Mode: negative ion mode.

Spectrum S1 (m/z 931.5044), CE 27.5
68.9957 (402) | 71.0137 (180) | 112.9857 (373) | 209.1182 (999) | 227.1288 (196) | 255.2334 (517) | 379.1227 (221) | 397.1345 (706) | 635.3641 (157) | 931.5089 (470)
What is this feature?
By mass alone: 71.0137 C3H3O2-.

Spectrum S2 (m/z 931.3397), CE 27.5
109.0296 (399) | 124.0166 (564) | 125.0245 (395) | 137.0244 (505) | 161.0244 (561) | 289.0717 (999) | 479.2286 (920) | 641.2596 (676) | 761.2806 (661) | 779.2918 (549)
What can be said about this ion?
By mass alone: 125.0245 C6H5O3-, 109.0296 C6H5O2-.

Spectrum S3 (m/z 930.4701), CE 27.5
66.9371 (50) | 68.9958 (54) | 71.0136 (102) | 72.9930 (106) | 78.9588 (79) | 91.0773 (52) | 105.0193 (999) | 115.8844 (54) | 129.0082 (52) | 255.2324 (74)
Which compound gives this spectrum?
By mass alone: 105.0193 C3H5O4-, 72.9930 C2HO3-, 71.0136 C3H3O2-.

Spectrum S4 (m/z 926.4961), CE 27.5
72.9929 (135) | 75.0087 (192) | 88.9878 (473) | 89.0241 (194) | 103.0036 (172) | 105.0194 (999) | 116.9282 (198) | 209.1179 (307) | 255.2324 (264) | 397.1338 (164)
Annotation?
By mass alone: 105.0194 C3H5O4-, 103.0036 C3H3O4-, 89.0241 C3H5O3-, 75.0087 C2H3O3-, 72.9929 C2HO3-. Commonly read as 89.0241 (lactate), though other structures fit.

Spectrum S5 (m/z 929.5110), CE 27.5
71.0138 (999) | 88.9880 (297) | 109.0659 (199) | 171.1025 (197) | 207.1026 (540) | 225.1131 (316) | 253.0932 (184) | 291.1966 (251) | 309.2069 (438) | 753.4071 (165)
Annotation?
Fragments: 309.2069 C18H29O4-, 225.1131 C12H17O4-, 207.1026 C12H15O3-, 71.0138 C3H3O2-. Ion formula probably C47H77O18-. Confidence 0.76.

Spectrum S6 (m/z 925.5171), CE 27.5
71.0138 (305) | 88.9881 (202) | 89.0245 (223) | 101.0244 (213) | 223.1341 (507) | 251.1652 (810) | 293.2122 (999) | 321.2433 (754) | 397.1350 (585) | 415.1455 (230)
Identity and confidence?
Assigned ions: 397.1350 C15H25O12-, 321.2433 C20H33O3-, 293.2122 C18H29O3-, 251.1652 C15H23O3-, 223.1341 C13H19O3-, 71.0138 C3H3O2-. Ion formula probably C48H77O17-. Confidence 0.83.

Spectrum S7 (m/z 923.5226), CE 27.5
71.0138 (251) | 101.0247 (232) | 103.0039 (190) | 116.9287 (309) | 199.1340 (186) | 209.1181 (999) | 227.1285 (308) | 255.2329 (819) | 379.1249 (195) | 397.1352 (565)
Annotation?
By mass alone: 103.0039 C3H3O4-, 101.0247 C4H5O3-, 71.0138 C3H3O2-.

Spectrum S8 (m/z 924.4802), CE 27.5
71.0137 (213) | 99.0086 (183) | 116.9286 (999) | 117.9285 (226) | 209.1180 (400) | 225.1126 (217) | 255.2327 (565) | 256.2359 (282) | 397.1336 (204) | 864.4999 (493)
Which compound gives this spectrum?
By mass alone: 99.0086 C4H3O3-, 71.0137 C3H3O2-.

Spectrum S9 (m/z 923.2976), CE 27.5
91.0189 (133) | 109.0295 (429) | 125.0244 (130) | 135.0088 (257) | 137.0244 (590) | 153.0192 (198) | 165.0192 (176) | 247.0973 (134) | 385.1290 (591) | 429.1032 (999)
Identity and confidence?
Main product ions: 429.1032 C18H21O12-, 385.1290 C21H21O7-. Ion formula probably C46H51O20-. Confidence 0.87.

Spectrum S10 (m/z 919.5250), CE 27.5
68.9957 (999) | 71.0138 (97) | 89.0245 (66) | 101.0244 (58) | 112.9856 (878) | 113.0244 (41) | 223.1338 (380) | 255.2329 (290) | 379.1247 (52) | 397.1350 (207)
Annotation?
By mass alone: 101.0244 C4H5O3-, 89.0245 C3H5O3-, 71.0138 C3H3O2-.

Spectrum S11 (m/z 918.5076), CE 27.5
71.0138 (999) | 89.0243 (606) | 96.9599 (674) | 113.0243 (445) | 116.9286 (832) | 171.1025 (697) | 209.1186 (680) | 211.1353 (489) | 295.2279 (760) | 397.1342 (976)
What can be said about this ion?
By mass alone: 171.1025 C9H15O3-, 113.0243 C5H5O3-, 89.0243 C3H5O3-, 71.0138 C3H3O2-. Commonly read as 113.0243 (hexuronic acid or hexose fragment), 89.0243 (lactate), though other structures fit.

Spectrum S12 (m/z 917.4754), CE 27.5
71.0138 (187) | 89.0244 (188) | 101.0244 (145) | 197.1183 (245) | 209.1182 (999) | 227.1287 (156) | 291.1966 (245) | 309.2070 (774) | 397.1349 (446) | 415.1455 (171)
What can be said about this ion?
Ion formula probably C45H73O19-. Confidence 0.63.

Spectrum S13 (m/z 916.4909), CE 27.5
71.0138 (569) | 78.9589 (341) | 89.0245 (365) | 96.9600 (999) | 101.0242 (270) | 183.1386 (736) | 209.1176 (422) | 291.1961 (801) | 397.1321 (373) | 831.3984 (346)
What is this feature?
By mass alone: 101.0242 C4H5O3-, 89.0245 C3H5O3-, 71.0138 C3H3O2-. Commonly read as 89.0245 (lactate), though other structures fit.

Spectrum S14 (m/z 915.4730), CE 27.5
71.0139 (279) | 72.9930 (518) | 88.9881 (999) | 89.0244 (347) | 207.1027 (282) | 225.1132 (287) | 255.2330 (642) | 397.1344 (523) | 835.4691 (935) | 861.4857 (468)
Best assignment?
By mass alone: 89.0244 C3H5O3-, 72.9930 C2HO3-, 71.0139 C3H3O2-. Commonly read as 89.0244 (lactate), though other structures fit.

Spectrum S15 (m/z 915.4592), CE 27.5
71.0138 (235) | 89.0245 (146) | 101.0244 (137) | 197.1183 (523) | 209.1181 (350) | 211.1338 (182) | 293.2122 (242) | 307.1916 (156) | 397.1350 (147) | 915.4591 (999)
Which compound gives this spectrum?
By mass alone: 101.0244 C4H5O3-, 89.0245 C3H5O3-, 71.0138 C3H3O2-. Commonly read as 89.0245 (lactate), though other structures fit.

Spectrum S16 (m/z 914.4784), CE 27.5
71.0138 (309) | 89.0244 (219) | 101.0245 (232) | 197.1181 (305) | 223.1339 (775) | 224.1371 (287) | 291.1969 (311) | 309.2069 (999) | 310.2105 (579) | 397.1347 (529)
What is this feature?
By mass alone: 101.0245 C4H5O3-, 89.0244 C3H5O3-, 71.0138 C3H3O2-. Commonly read as 89.0244 (lactate), though other structures fit.

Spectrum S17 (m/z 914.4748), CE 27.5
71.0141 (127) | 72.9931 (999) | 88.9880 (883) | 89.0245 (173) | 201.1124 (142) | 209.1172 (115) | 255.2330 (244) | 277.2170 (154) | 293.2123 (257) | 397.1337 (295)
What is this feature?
By mass alone: 89.0245 C3H5O3-, 72.9931 C2HO3-, 71.0141 C3H3O2-. Commonly read as 89.0245 (lactate), though other structures fit.

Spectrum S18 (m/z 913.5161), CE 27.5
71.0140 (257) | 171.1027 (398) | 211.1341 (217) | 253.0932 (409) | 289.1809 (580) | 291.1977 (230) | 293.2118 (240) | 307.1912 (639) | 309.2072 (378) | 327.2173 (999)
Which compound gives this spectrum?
Fragment formulas: 327.2173 C18H31O5-, 309.2072 C18H29O4-, 307.1912 C18H27O4-, 289.1809 C18H25O3-, 253.0932 C9H17O8-, 171.1027 C9H15O3-. Ion formula probably C47H77O17-. Confidence 0.76.

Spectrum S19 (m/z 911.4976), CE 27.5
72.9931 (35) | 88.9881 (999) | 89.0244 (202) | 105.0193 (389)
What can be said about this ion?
By mass alone: 105.0193 C3H5O4-, 89.0244 C3H5O3-. Commonly read as 89.0244 (lactate), though other structures fit.

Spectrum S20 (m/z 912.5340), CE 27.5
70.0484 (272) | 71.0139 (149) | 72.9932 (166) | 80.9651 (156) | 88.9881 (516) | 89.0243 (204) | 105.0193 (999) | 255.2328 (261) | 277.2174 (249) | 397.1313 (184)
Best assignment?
By mass alone: 105.0193 C3H5O4-, 89.0243 C3H5O3-, 72.9932 C2HO3-, 71.0139 C3H3O2-. Commonly read as 89.0243 (lactate), though other structures fit.

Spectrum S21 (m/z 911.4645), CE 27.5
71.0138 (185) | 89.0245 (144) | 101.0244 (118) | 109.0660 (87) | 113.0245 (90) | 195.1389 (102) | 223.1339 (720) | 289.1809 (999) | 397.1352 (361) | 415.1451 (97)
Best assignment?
Assigned ions: 397.1352 C15H25O12-, 289.1809 C18H25O3-, 223.1339 C13H19O3-. Ion formula probably C46H71O18-. Confidence 0.63.

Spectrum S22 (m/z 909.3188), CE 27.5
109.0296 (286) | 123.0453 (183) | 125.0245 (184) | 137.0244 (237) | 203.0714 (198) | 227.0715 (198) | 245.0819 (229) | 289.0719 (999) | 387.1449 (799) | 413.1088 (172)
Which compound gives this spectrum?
By mass alone: 125.0245 C6H5O3-, 123.0453 C7H7O2-, 109.0296 C6H5O2-.

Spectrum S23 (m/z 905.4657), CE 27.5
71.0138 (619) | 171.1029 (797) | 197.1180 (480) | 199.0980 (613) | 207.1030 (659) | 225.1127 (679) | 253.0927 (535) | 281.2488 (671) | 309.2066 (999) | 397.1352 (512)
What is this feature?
By mass alone: 171.1029 C9H15O3-, 71.0138 C3H3O2-.

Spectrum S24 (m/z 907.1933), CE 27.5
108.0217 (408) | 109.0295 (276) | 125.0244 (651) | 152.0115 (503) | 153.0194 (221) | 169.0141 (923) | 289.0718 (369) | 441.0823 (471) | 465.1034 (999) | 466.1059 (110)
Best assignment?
Ion formula probably C43H39O22-. Confidence 0.59.

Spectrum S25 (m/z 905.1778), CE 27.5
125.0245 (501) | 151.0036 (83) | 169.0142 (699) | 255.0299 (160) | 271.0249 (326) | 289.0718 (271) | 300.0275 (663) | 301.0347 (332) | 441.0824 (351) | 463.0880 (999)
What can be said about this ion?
Assigned ions: 463.0880 C21H19O12-, 169.0142 C7H5O5-, 125.0245 C6H5O3-. Ion formula probably C43H37O22-. Confidence 0.59.

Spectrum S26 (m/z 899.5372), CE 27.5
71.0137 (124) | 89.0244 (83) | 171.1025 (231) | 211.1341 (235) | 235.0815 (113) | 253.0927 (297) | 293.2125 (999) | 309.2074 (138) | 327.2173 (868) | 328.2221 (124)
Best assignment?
By mass alone: 171.1025 C9H15O3-, 89.0244 C3H5O3-, 71.0137 C3H3O2-.

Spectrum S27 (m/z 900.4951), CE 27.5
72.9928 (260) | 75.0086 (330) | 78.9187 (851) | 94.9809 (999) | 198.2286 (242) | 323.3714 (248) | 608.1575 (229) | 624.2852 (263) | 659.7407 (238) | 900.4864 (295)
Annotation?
By mass alone: 75.0086 C2H3O3-, 72.9928 C2HO3-.

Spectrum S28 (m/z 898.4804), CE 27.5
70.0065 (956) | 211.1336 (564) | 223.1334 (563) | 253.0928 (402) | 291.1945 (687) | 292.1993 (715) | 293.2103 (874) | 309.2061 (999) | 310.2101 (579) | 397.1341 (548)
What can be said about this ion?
Peaks explained: 253.0928 C9H17O8-, 223.1334 C13H19O3-, 211.1336 C12H19O3-. Ion formula probably C45H72NO17-.

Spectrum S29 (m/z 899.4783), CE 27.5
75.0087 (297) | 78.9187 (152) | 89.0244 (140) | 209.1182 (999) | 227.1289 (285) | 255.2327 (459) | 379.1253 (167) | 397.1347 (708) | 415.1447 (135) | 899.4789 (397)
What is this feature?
By mass alone: 89.0244 C3H5O3-, 75.0087 C2H3O3-.

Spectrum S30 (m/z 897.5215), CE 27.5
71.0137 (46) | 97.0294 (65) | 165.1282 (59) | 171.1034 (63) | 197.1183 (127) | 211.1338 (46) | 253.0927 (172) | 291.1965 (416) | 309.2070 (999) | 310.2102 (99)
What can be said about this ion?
By mass alone: 171.1034 C9H15O3-, 97.0294 C5H5O2-.

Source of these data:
Species named by the depositors: Saraca dives
MS platform: Q Exactive
Study: Reference metabolome of Saraca dives, several tissues, redundant spectra removed
